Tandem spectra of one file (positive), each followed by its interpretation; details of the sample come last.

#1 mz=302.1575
55.055  131 <C4H7+>
69.070  90 <C5H9+>
70.066  162 <C4H8N+>
72.081  139 <C4H10N+>
81.034  75 <C5H5O+>
83.049  120 <C5H7O+>
84.045  77 <C4H6NO+>
84.081  240 <C5H10N+>
86.096  999 <C5H12N+>
95.049  105 <C6H7O+>
97.065  74 <C6H9O+>
100.076  81 <C5H10NO+>
101.060  180 <C5H9O2+>
105.070  83 <C8H9+>
111.044  76 <C6H7O2+>
112.076  80 <C6H10NO+>
116.071  190 <C5H10NO2+>
129.103  160
130.087  84 <C6H12NO2+>
150.865  77
158.118  231 <C8H16NO2+>
173.084  123
189.124  129
199.181  362
202.086  299
227.175  75
258.113  82
285.123  275
Tentative composition C12H25NNaO6+. Another ion of the same compound would help confirm this. Retention time: 82 s.

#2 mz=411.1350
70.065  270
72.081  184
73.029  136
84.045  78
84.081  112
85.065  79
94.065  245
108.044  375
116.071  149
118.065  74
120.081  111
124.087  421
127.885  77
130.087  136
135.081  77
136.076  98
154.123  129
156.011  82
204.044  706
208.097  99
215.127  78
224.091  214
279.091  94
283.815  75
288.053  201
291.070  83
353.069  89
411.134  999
Small ions: 154.123 C9H16NO+, 136.076 C8H10NO+, 130.087 C6H12NO2+, 124.087 C6H10N3+, 120.081 C8H10N+, 118.065 C8H8N+, 116.071 C5H10NO2+, 108.044 C6H6NO+, 94.065 C6H8N+, 85.065 C5H9O+, 84.081 C5H10N+, 84.045 C4H6NO+, 73.029 C3H5O2+, 72.081 C4H10N+, 70.065 C4H8N+. Formula: undetermined. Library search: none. Retention time: 110 s.

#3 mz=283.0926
70.065  42 <C4H8N+>
84.044  23
84.080  28
89.059  97 <C4H9O2+>
95.085  24
99.043  31
101.059  27
109.064  22
116.070  21
121.101  30
133.085  37
135.055  21
149.071  43 <C8H9N2O+>
166.087  92 <C9H12NO2+>
166.097  95
177.066  117 <C9H9N2O2+>
195.076  22
223.071  31
239.148  23
241.082  311 <C10H13N2O5+ loss of C2H2O>
242.086  33
253.085  39
265.142  21
265.155  28
266.149  30
269.077  999 <C11H13N2O6+ loss of CH2>
270.080  129
283.093  118 <precursor>
Tentative composition C12H15N2O6+. Retention time: 122 s.

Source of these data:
Sample origin: Homo sapiens
MS platform: Q Exactive
Study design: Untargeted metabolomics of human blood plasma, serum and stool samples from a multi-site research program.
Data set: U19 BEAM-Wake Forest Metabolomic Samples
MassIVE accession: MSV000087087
